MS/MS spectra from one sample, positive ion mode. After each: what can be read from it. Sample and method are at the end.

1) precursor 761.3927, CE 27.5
61.0292 (4) = C2H5O2+
69.0343 (3) = C4H5O+
79.0550 (4) = C6H7+
81.0342 (7) = C5H5O+
81.0707 (4) = C6H9+
85.0291 (5) = C4H5O2+
91.0548 (5) = C7H7+
93.0706 (4) = C7H9+
97.0289 (5) = C5H5O2+
105.0704 (4) = C8H9+
121.1015 (3) = C9H13+
149.0964 (4) = C10H13O+
193.1228 (3) = C12H17O2+
243.0829 (3)
283.1513 (8) = C13H24NaO5+
331.0800 (4)
501.2308 (36) = C22H38NaO11+
761.3931 (100) = C35H62NaO16+ precursor
Likely formula C35H62O16 ([M+Na]+, ion C35H62NaO16+).

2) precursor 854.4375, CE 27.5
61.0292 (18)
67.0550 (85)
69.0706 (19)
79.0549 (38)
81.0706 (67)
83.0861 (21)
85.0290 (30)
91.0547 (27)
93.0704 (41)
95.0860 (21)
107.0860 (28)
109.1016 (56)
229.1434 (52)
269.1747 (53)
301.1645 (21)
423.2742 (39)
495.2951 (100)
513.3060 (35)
Small ions: 109.1016 C8H13+, 107.0860 C8H11+, 95.0860 C7H11+, 93.0704 C7H9+, 91.0547 C7H7+, 85.0290 C4H5O2+, 83.0861 C6H11+, 81.0706 C6H9+, 79.0549 C6H7+, 69.0706 C5H9+. Possible markers: 91.0547 (benzyl or tropylium). No confident formula. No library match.

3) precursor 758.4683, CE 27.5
55.0551 (20) = C4H7+
56.0504 (19) = C3H6N+
67.0551 (41) = C5H7+
72.0452 (66) = C3H6NO+
79.0550 (26) = C6H7+
81.0706 (38) = C6H9+
84.0451 (18) = C4H6NO+
91.0548 (20) = C7H7+
93.0705 (28) = C7H9+
95.0861 (22) = C7H11+
102.0555 (20) = C4H8NO2+
107.0860 (16) = C8H11+
109.1016 (19) = C8H13+
119.0859 (14) = C9H11+
184.1334 (24) = C10H18NO2+
335.2579 (22) = C21H35O3+
596.4161 (100) = C33H58NO8+
758.4684 (68) = C39H68NO13+ precursor
Tentative composition C39H68NO13+.

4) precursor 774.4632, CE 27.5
55.0551 (26) = C4H7+
67.0550 (61) = C5H7+
79.0550 (52) = C6H7+
81.0342 (51) = C5H5O+
81.0706 (100) = C6H9+
91.0548 (51) = C7H7+
93.0704 (41) = C7H9+
95.0497 (33) = C6H7O+
95.0861 (31) = C7H11+
105.0704 (48) = C8H9+
119.0859 (38) = C9H11+
211.1328 (30) = C12H19O3+
267.1590 (30) = C15H23O4+
275.2006 (42) = C18H27O2+
285.1696 (43) = C15H25O5+
541.3524 (41)
559.3627 (62)
577.3745 (52) = C33H53O8+
Likely formula C39H64O14 ([M+NH4]+, ion C39H68NO14+).

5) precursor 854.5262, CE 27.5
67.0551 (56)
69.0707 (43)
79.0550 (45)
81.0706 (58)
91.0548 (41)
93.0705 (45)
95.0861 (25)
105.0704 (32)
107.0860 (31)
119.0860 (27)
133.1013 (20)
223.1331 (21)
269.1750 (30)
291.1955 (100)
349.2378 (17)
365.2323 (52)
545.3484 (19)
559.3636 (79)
Small ions: 133.1013 C10H13+, 119.0860 C9H11+, 107.0860 C8H11+, 105.0704 C8H9+, 95.0861 C7H11+, 93.0705 C7H9+, 91.0548 C7H7+, 81.0706 C6H9+. Possible markers: 91.0548 (benzyl or tropylium). No confident formula. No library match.

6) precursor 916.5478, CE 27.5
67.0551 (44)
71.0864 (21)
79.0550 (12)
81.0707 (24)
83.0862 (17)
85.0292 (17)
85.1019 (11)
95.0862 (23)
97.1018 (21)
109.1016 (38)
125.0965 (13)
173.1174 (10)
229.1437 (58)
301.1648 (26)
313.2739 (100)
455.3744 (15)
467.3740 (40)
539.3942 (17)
Small ions: 173.1174 C9H17O3+, 125.0965 C8H13O+, 109.1016 C8H13+, 97.1018 C7H13+, 95.0862 C7H11+, 85.1019 C6H13+, 85.0292 C4H5O2+, 83.0862 C6H11+. No confident formula. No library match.

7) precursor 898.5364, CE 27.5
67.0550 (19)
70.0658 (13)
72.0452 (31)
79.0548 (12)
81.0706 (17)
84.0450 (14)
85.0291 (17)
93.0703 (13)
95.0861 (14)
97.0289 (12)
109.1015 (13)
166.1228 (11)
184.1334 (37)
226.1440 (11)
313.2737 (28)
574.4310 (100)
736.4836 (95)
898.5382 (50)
Neutral losses: C6H10O5 to 736.4836, C12H20O10 to 574.4310. Small ions: 166.1228 C10H16NO+, 109.1015 C8H13+, 97.0289 C5H5O2+, 95.0861 C7H11+, 93.0703 C7H9+, 85.0291 C4H5O2+, 84.0450 C4H6NO+, 81.0706 C6H9+, 79.0548 C6H7+, 70.0658 C4H8N+. No confident formula. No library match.

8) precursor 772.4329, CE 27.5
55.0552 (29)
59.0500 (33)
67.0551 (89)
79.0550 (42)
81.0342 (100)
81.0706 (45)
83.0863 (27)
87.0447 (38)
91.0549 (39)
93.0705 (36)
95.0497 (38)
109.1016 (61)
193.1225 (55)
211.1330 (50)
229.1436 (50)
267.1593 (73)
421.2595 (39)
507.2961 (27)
Small ions: 109.1016 C8H13+, 95.0497 C6H7O+, 93.0705 C7H9+, 91.0549 C7H7+, 87.0447 C4H7O2+, 83.0863 C6H11+, 81.0706 C6H9+, 81.0342 C5H5O+, 79.0550 C6H7+. Possible markers: 91.0549 (benzyl or tropylium). No confident formula. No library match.

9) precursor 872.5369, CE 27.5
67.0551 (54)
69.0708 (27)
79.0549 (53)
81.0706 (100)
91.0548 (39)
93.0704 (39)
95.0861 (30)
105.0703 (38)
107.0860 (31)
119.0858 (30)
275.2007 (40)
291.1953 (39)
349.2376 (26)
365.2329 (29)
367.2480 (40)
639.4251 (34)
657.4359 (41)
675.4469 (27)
Small ions: 119.0858 C9H11+, 107.0860 C8H11+, 105.0703 C8H9+, 95.0861 C7H11+, 93.0704 C7H9+, 91.0548 C7H7+, 81.0706 C6H9+, 79.0549 C6H7+. Possible markers: 91.0548 (benzyl or tropylium). No confident formula. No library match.

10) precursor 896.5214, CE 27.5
67.0551 (8) = C5H7+
71.0863 (12) = C5H11+
81.0706 (11) = C6H9+
83.0862 (10) = C6H11+
85.0290 (7) = C4H5O2+
85.1018 (8) = C6H13+
91.0549 (8) = C7H7+
95.0861 (10) = C7H11+
99.0082 (8) = C4H3O3+
109.1016 (7) = C8H13+
133.1013 (19) = C10H13+
151.1118 (7) = C10H15O+
161.0963 (11) = C11H13O+
179.1069 (7) = C11H15O2+
225.1124 (8) = C12H17O4+
299.1490 (100) = C15H23O6+
313.2737 (79) = C19H37O3+
537.3788 (55) = C31H53O7+
Likely formula C43H74O18 ([M+NH4]+, ion C43H78NO18+).

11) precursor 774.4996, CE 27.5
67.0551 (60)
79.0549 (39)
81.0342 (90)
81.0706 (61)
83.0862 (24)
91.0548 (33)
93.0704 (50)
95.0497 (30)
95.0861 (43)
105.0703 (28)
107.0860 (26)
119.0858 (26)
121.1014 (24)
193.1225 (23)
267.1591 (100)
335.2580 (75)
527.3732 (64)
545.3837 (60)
Small ions: 121.1014 C9H13+, 119.0858 C9H11+, 107.0860 C8H11+, 105.0703 C8H9+, 95.0861 C7H11+, 95.0497 C6H7O+, 93.0704 C7H9+, 91.0548 C7H7+, 83.0862 C6H11+, 81.0706 C6H9+, 81.0342 C5H5O+, 79.0549 C6H7+. Possible markers: 91.0548 (benzyl or tropylium). No confident formula. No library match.

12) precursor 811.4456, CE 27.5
61.0293 (4) = C2H5O2+
67.0551 (4) = C5H7+
69.0343 (3) = C4H5O+
73.0293 (4) = C3H5O2+
79.0549 (4) = C6H7+
81.0343 (5) = C5H5O+
81.0706 (7) = C6H9+
85.0292 (6) = C4H5O2+
91.0548 (4) = C7H7+
93.0705 (3) = C7H9+
97.0289 (4) = C5H5O2+
105.0704 (3) = C8H9+
243.0843 (3) = C9H16NaO6+
283.1517 (4) = C13H24NaO5+
333.2036 (4) = C18H30NaO4+
501.2309 (19) = C22H38NaO11+
551.2832 (9) = C27H44NaO10+
811.4452 (100) = C40H68NaO15+ precursor
Tentative composition C40H68NaO15+.

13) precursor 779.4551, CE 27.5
61.0293 (4) = C2H5O2+
67.0550 (4) = C5H7+
73.0292 (4) = C3H5O2+
79.0549 (3) = C6H7+
81.0342 (4) = C5H5O+
81.0706 (4) = C6H9+
85.0291 (5) = C4H5O2+
91.0394 (3) = C3H7O3+
91.0549 (3) = C7H7+
93.0706 (4) = C7H9+
95.0862 (3) = C7H11+
97.0288 (4) = C5H5O2+
121.1018 (3) = C9H13+
243.0839 (2) = C9H16NaO6+
283.1513 (4) = C13H24NaO5+
501.2310 (13) = C22H38NaO11+
519.2952 (6)
779.4551 (100) = C40H68NaO13+ precursor
Likely formula C40H68O13 ([M+Na]+, ion C40H68NaO13+).

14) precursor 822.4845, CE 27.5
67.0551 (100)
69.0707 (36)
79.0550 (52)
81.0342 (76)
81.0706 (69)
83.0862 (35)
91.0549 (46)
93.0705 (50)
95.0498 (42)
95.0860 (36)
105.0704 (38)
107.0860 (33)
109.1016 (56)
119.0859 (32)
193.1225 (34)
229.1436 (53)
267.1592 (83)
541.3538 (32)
Small ions: 119.0859 C9H11+, 109.1016 C8H13+, 107.0860 C8H11+, 105.0704 C8H9+, 95.0860 C7H11+, 95.0498 C6H7O+, 93.0705 C7H9+, 91.0549 C7H7+, 83.0862 C6H11+, 81.0706 C6H9+, 81.0342 C5H5O+, 79.0550 C6H7+. Possible markers: 91.0549 (benzyl or tropylium). No confident formula. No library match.

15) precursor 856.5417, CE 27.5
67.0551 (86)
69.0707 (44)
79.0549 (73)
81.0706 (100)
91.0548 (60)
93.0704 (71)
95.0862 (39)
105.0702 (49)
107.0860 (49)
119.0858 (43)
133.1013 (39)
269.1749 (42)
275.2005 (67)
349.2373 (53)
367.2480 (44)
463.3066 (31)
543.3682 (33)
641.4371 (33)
Small ions: 133.1013 C10H13+, 119.0858 C9H11+, 107.0860 C8H11+, 105.0702 C8H9+, 95.0862 C7H11+, 93.0704 C7H9+, 91.0548 C7H7+, 81.0706 C6H9+, 79.0549 C6H7+. Possible markers: 91.0548 (benzyl or tropylium). No confident formula. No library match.

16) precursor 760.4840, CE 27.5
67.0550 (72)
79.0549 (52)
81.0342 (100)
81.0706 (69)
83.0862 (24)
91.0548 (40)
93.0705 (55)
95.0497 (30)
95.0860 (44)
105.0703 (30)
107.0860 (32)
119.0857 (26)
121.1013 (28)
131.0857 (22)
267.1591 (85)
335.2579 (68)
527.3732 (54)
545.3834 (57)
Small ions: 131.0857 C10H11+, 121.1013 C9H13+, 119.0857 C9H11+, 107.0860 C8H11+, 105.0703 C8H9+, 95.0860 C7H11+, 95.0497 C6H7O+, 93.0705 C7H9+, 91.0548 C7H7+, 83.0862 C6H11+, 81.0706 C6H9+, 81.0342 C5H5O+, 79.0549 C6H7+. Possible markers: 91.0548 (benzyl or tropylium). No confident formula. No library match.

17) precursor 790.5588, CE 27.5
60.0817 (7) = C3H10N+
86.0971 (33) = C5H12N+
125.0001 (21) = C2H6O4P+
184.0735 (100) = C5H15NO4P+
790.5599 (5) = C42H81NO10P+ precursor
A weak lead: PC 34:2;O2, C42H80NO10P, [M+H]+.

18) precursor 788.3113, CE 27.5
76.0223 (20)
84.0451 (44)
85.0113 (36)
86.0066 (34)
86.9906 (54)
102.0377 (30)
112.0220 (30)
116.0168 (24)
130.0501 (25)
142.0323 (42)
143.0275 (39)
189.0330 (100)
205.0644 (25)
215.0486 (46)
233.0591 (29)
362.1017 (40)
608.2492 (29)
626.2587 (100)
Neutral losses: C6H10O5 to 626.2587, C6H12O6 to 608.2492. Small ions: 130.0501 C5H8NO3+, 84.0451 C4H6NO+. Possible markers: 84.0451 (glutamate or glutamine fragment). No confident formula. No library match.

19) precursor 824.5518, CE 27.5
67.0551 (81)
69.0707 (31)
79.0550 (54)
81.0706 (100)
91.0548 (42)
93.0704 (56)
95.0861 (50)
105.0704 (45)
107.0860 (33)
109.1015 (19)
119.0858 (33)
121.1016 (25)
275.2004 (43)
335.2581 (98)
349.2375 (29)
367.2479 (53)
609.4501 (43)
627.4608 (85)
Small ions: 121.1016 C9H13+, 119.0858 C9H11+, 109.1015 C8H13+, 107.0860 C8H11+, 105.0704 C8H9+, 95.0861 C7H11+, 93.0704 C7H9+, 91.0548 C7H7+, 81.0706 C6H9+, 79.0550 C6H7+. Possible markers: 91.0548 (benzyl or tropylium). No confident formula. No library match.

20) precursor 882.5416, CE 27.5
67.0551 (16) = C5H7+
71.0864 (16) = C5H11+
79.0550 (10) = C6H7+
81.0342 (38) = C5H5O+
81.0705 (22) = C6H9+
83.0862 (20) = C6H11+
85.0291 (23) = C4H5O2+
91.0549 (15) = C7H7+
95.0497 (13) = C6H7O+
95.0861 (15) = C7H11+
105.0703 (12) = C8H9+
193.1225 (24) = C12H17O2+
211.1330 (37) = C12H19O3+
267.1593 (15) = C15H23O4+
285.1697 (56) = C15H25O5+
313.2737 (58) = C19H37O3+
505.3889 (15) = C31H53O5+
523.3995 (100) = C31H55O6+
Likely formula C43H76O17 ([M+NH4]+, ion C43H80NO17+).

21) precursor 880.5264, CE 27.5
67.0551 (11) = C5H7+
71.0864 (14) = C5H11+
79.0549 (9) = C6H7+
81.0706 (13) = C6H9+
83.0862 (10) = C6H11+
85.1019 (9) = C6H13+
93.0704 (17) = C7H9+
95.0861 (26) = C7H11+
107.0860 (16) = C8H11+
121.1016 (8) = C9H13+
135.1170 (30) = C10H15+
145.1014 (17) = C11H13+
163.1119 (43) = C11H15O+
181.1223 (8) = C11H17O2+
227.1279 (45) = C12H19O4+
283.1541 (81) = C15H23O5+
313.2738 (76) = C19H37O3+
521.3841 (100) = C31H53O6+
Likely formula C43H74O17 ([M+NH4]+, ion C43H78NO17+).

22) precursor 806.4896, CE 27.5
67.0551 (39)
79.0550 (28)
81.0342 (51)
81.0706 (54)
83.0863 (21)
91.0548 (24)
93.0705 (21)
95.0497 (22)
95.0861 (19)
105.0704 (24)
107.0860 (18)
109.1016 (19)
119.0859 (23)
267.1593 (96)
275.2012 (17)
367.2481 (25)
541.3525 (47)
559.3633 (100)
Small ions: 119.0859 C9H11+, 109.1016 C8H13+, 107.0860 C8H11+, 105.0704 C8H9+, 95.0861 C7H11+, 95.0497 C6H7O+, 93.0705 C7H9+, 91.0548 C7H7+, 83.0863 C6H11+, 81.0706 C6H9+, 81.0342 C5H5O+, 79.0550 C6H7+. Possible markers: 91.0548 (benzyl or tropylium). No confident formula. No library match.

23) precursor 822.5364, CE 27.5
67.0551 (35) = C5H7+
69.0707 (25) = C5H9+
79.0550 (24) = C6H7+
81.0706 (33) = C6H9+
91.0548 (15) = C7H7+
93.0705 (22) = C7H9+
95.0861 (23) = C7H11+
105.0704 (12) = C8H9+
107.0859 (14) = C8H11+
109.1016 (10) = C8H13+
119.0860 (10) = C9H11+
121.1015 (12) = C9H13+
223.1329 (16) = C13H19O3+
273.1848 (11) = C18H25O2+
291.1956 (100) = C18H27O3+
335.2583 (64) = C21H35O3+
365.2327 (59) = C21H33O5+
625.4465 (73) = C39H61O6+
Likely formula C45H72O12 ([M+NH4]+, ion C45H76NO12+).

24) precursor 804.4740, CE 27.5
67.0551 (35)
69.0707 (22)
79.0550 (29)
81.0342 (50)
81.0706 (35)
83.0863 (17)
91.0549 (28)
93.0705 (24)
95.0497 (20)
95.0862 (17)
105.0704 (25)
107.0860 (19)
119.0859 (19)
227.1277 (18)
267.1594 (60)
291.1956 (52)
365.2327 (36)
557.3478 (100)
Small ions: 119.0859 C9H11+, 107.0860 C8H11+, 105.0704 C8H9+, 95.0862 C7H11+, 95.0497 C6H7O+, 93.0705 C7H9+, 91.0549 C7H7+, 83.0863 C6H11+, 81.0706 C6H9+, 81.0342 C5H5O+, 79.0550 C6H7+. Possible markers: 91.0549 (benzyl or tropylium). No confident formula. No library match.

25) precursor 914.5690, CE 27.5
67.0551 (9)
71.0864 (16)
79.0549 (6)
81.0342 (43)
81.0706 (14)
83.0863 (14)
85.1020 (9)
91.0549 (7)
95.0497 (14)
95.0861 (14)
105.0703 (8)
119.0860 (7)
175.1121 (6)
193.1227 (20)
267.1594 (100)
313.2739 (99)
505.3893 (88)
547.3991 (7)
Small ions: 119.0860 C9H11+, 105.0703 C8H9+, 95.0861 C7H11+, 95.0497 C6H7O+, 91.0549 C7H7+, 83.0863 C6H11+, 81.0706 C6H9+, 81.0342 C5H5O+, 79.0549 C6H7+. No confident formula. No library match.

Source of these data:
Species named by the depositors: Macadamia ternifolia
Instrument: Q Exactive
Project: Reference metabolome of Macadamia ternifolia, several tissues, redundant spectra removed
